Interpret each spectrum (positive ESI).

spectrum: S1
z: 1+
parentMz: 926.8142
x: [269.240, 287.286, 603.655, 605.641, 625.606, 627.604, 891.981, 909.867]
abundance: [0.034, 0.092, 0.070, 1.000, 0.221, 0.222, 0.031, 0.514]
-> Ion formula C59H108NO6+; adduct and structure open. This scan alone may not settle the call. RT 28.1 min.

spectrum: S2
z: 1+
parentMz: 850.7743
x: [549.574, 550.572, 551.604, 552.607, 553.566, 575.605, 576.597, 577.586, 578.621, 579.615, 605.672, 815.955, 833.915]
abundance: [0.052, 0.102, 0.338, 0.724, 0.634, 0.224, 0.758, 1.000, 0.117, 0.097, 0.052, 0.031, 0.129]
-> Ion formula probably C53H102NO6+. What was isolated is the M+2 isotope of that ion. RT 27.9 min.

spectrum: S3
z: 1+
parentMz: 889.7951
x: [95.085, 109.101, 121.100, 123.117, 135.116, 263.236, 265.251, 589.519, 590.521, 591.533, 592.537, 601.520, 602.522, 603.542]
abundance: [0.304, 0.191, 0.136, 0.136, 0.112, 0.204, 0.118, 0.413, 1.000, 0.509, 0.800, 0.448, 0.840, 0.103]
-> Ion formula probably C55H105N2O6+. This ion alone may not settle the call. RT 27.9 min.
Peaks: 95.085 = C7H11+; 109.101 = C8H13+; 121.100 = C9H13+; 123.117 = C9H15+; 135.116 = C10H15+; 263.236 = C18H31O+; 589.519 = C38H69O4+; 591.533 = C38H71O4+; 601.520 = C39H69O4+

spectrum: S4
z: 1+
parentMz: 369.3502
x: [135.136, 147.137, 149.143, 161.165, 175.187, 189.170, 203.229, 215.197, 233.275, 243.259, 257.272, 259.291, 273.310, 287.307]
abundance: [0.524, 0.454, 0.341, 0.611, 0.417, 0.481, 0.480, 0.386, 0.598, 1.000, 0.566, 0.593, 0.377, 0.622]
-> Ion formula C27H45+; adduct and structure open. This scan alone may not settle the call. Some main peaks are unassigned, so the spectrum may be mixed. RT 28.1 min.

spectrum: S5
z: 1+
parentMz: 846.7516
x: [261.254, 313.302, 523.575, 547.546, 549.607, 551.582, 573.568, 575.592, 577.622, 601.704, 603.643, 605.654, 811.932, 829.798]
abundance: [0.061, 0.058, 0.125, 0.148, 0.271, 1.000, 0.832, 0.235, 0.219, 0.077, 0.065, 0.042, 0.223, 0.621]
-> Ion formula probably C53H100NO6+. RT 27.5 min.

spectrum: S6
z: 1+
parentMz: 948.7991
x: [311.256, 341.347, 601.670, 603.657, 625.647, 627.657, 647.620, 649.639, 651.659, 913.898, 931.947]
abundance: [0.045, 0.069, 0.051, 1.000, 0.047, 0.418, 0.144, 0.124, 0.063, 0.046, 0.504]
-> Ion formula probably C61H106NO6+. RT 27.6 min.

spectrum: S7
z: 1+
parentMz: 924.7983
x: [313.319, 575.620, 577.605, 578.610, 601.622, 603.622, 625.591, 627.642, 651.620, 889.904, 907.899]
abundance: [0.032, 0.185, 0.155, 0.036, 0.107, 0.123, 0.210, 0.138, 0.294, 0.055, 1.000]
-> Ion formula C59H106NO6+; adduct and structure open. This scan alone may not settle the call. RT 27.6 min.

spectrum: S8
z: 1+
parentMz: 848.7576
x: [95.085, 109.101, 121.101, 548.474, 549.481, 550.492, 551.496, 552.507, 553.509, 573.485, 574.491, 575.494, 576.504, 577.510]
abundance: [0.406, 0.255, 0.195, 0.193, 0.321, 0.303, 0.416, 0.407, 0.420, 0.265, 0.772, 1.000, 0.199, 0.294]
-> Ion formula C53H100NO6+; adduct and structure open. What was isolated is the M+2 isotope of that ion. RT 27.4 min.

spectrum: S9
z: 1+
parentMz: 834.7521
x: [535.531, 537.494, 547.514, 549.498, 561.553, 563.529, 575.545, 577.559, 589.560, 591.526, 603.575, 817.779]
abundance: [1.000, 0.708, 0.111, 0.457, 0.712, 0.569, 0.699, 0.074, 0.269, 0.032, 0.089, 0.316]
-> Ion formula probably C52H100NO6+. RT 27.5 min.

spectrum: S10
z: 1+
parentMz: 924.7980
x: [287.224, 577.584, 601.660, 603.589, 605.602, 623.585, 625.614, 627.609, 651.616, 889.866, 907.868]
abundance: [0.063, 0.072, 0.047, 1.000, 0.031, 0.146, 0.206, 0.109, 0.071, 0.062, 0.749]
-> Ion formula probably C59H106NO6+. This scan alone may not settle the call. RT 27.7 min.

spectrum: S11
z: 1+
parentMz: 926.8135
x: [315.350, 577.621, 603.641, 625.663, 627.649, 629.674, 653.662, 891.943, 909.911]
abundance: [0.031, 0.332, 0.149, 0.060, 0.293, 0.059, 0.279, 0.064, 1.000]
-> Ion formula probably C59H108NO6+. This scan alone may not settle the call. RT 28.0 min.

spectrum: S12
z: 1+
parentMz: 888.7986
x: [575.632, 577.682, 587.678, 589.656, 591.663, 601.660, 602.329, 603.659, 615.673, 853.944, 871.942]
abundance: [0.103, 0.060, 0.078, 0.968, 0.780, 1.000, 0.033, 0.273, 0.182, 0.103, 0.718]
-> Ion formula probably C56H106NO6+. This scan alone may not settle the call. RT 28.1 min.

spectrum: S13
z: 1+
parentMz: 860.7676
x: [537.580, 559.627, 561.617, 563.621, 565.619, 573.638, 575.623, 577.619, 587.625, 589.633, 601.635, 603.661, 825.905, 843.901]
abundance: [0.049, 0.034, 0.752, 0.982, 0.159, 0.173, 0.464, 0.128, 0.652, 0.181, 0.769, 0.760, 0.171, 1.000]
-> Ion formula probably C54H102NO6+. RT 27.6 min.

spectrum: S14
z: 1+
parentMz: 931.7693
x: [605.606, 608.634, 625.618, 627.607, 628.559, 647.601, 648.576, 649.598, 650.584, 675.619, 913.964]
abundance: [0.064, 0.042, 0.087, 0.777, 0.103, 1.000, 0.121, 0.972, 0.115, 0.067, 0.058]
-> Ion formula C59H104NaO6+; adduct and structure open. This scan alone may not settle the call. RT 28.1 min.

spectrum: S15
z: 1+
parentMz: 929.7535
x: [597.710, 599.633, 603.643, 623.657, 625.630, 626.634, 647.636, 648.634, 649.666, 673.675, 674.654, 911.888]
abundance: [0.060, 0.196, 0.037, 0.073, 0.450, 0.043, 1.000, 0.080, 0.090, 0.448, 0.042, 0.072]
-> Ion formula C59H102NaO6+; adduct and structure open. This scan alone may not settle the call. RT 27.6 min.

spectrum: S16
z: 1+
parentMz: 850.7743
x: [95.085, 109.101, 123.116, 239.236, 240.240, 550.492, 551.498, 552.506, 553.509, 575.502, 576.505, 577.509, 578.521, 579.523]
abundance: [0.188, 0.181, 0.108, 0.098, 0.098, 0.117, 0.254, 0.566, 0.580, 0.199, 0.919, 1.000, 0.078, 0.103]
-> Ion formula C53H102NO6+; adduct and structure open. What was isolated is the M+2 isotope of that ion. RT 27.9 min.

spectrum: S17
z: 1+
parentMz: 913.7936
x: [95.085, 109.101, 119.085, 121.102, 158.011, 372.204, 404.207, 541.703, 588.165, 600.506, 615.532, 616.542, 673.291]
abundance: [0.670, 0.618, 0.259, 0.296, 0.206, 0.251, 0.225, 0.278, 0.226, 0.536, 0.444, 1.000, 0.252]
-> Ion formula probably C57H105N2O6+. This ion alone may not settle the call. RT 27.5 min.
Peaks: 95.085 = C7H11+; 109.101 = C8H13+; 119.085 = C9H11+; 121.102 = C9H13+; 372.204 = C21H28N2O4+•; 404.207 = C22H30NO6+; 615.532 = C40H71O4+; 616.542 = C40H72O4+•

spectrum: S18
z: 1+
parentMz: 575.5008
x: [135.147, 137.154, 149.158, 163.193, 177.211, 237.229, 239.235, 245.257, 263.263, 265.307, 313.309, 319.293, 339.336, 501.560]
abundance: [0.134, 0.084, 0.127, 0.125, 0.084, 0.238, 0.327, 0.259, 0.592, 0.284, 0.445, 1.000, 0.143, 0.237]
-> Ion formula probably C37H67O4+. This scan alone may not settle the call. RT 27.7 min.

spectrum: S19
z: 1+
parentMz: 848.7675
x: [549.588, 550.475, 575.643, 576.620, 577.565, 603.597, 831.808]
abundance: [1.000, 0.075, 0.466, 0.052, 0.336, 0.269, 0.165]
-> Ion formula probably C53H102NO6+. This scan alone may not settle the call. RT 27.7 min.

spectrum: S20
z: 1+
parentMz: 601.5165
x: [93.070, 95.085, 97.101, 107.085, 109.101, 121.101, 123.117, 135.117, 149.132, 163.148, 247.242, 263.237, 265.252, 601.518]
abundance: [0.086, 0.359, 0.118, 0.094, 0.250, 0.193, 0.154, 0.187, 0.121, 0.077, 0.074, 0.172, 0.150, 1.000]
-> C39H69O4+; most likely C39H70O5 as [M+H-H2O]+. No structure assigned. RT 27.8 min.
Peaks: 93.070 = C7H9+; 95.085 = C7H11+; 97.101 = C7H13+; 107.085 = C8H11+; 109.101 = C8H13+; 121.101 = C9H13+; 123.117 = C9H15+; 135.117 = C10H15+; 149.132 = C11H17+; 163.148 = C12H19+; 247.242 = C18H31+; 263.237 = C18H31O+; 265.252 = C18H33O+; 601.518 = C39H69O4+ precursor

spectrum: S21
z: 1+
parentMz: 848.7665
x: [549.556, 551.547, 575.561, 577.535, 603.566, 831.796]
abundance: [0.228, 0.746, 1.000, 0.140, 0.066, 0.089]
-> Ion formula C53H102NO6+; adduct and structure open. This scan alone may not settle the call. RT 27.8 min.

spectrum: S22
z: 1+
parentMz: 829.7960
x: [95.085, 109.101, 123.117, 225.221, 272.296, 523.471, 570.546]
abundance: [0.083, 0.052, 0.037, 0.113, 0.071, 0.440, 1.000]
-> By mass alone: 109.101 C8H13+, 95.085 C7H11+. RT 27.8 min.

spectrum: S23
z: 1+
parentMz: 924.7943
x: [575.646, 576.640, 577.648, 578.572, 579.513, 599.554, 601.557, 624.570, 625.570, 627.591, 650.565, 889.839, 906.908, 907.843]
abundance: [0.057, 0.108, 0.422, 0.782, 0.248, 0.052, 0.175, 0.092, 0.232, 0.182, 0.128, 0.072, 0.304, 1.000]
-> Ion formula C59H106NO6+; adduct and structure open. This scan alone may not settle the call. RT 27.4 min.

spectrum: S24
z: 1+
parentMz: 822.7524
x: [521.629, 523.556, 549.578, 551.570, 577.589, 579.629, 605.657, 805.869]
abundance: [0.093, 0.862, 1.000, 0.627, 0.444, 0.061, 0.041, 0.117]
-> Ion formula probably C51H100NO6+. This scan alone may not settle the call. RT 27.9 min.

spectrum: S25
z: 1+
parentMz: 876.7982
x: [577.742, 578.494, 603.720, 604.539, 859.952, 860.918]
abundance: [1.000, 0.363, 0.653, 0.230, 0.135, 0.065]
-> Ion formula probably C55H106NO6+. RT 28.1 min.

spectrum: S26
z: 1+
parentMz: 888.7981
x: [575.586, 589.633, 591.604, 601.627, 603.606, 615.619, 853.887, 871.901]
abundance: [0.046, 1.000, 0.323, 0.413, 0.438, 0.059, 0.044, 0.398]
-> Ion formula probably C56H106NO6+. This scan alone may not settle the call. RT 28.0 min.

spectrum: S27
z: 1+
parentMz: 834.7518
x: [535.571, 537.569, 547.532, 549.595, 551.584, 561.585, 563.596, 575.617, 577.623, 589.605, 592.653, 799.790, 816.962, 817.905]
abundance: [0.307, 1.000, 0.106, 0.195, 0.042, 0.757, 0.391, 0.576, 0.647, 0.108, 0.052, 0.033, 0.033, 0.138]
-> Ion formula C52H100NO6+; adduct and structure open. This scan alone may not settle the call. RT 27.6 min.

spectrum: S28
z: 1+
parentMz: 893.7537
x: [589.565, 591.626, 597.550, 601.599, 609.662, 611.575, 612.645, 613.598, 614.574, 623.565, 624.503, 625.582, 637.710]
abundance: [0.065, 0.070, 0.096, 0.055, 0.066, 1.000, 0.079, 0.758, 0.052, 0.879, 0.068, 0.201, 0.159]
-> Ion formula C56H102NaO6+; adduct and structure open. This scan alone may not settle the call. RT 28.1 min.

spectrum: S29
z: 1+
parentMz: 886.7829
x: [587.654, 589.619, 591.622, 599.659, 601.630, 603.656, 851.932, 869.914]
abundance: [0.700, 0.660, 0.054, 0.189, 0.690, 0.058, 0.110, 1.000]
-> Ion formula probably C56H104NO6+. RT 27.5 min.

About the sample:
Mass spectrometer: LTQ Velos ETD
Run type: pooled QC
Method: LC-MS/MS lipidomics positive mode
Dataset: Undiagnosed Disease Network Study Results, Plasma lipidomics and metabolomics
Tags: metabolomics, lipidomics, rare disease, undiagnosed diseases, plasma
